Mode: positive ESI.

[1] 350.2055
strong (>30%): 295.1646 350.2052 [C16H29N3NaO4+ precursor] 150.0914 [C9H12NO+] 84.0809 [C5H10N+] 86.0965 [C5H12N+] 72.0811 [C4H10N+] 186.1123 [C9H16NO3+]
medium (5-30%): 70.0654 [C4H8N+] 253.1520 [C11H22N2NaO3+] 246.1698 [C12H24NO4+] 296.1679 222.1490 [C13H20NO2+] 138.0525 [C5H9NNaO2+] 116.0706 [C5H10NO2+]
Tentatively Leu-Val-Pro, CC(C)CC(N)C(=O)NC(C(=O)N1CCCC1C(=O)O)C(C)C or a related isomer (C16H29N3O4, [M+Na]+). Class: Carboxylic acids and derivatives. Another ion of the same compound would help confirm this. (p = 0.51). Observed at 1.8 min.

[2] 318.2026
strong (>30%): 159.1129 [C7H15N2O2+] 173.1285 [C8H17N2O2+] 86.0965 [C5H12N+]
medium (5-30%): 72.0810 [C4H10N+] 187.1077 [C8H15N2O3+] 84.0809 [C5H10N+] 201.1231 [C9H17N2O3+] 160.1333 [C8H18NO2+] 87.0554 [C3H7N2O+] 129.1021 [C6H13N2O+] 60.0448 [C2H6NO+] 114.0913 [C6H12NO+] 160.1163 70.0654 [C4H8N+]
Tentatively Ser-Val-Leu, CC(C)CC(NC(=O)C(NC(=O)C(N)CO)C(C)C)C(=O)O or a related isomer (C14H27N3O5, [M+H]+). Class: Carboxylic acids and derivatives. (p = 0.51). Observed at 1.8 min.
Chance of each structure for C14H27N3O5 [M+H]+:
- 0.20 Ser-Val-Ile, CCC(C)C(NC(=O)C(NC(=O)C(N)CO)C(C)C)C(=O)O
- 0.15 Ser-Val-Leu, CC(C)CC(NC(=O)C(NC(=O)C(N)CO)C(C)C)C(=O)O
- 0.07 Ser-Leu-Val, CC(C)CC(NC(=O)C(N)CO)C(=O)NC(C(=O)O)C(C)C
- 0.58 other

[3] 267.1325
strong (>30%): 86.0965 [C5H12N+] 84.0809 [C5H10N+] 74.0603 [C3H8NO+] 120.0808 [C8H10N+] 129.1022 [C6H13N2O+] 122.0714 70.0654 [C4H8N+] 249.1084 166.0866 [C9H12NO2+] 72.0811 [C4H10N+] 120.0446 [C7H6NO+] 248.1403
medium (5-30%): 154.0842 85.0398 [C3H5N2O+]
Likely H-Thr-Phe-OH, CC(O)C(N)C(=O)NC(Cc1ccccc1)C(=O)O or a close isomer (C13H18N2O4, [M+H]+). Class: Carboxylic acids and derivatives. (p = 0.79). Observed at 1.8 min.
Chance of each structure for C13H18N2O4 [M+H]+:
- 0.79 H-Thr-Phe-OH, CC(O)C(N)C(=O)NC(Cc1ccccc1)C(=O)O
- 0.21 other

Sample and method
Organism or sample type: Mus musculus
Acquired on: Q Exactive
Preparation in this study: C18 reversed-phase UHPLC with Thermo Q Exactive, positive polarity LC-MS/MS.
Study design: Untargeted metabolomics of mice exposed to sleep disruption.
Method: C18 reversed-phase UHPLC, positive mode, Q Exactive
Strain: C57BL/6N
Treatment: sleep disruption (group not specified)
Title: ONR MouseStudy
Repository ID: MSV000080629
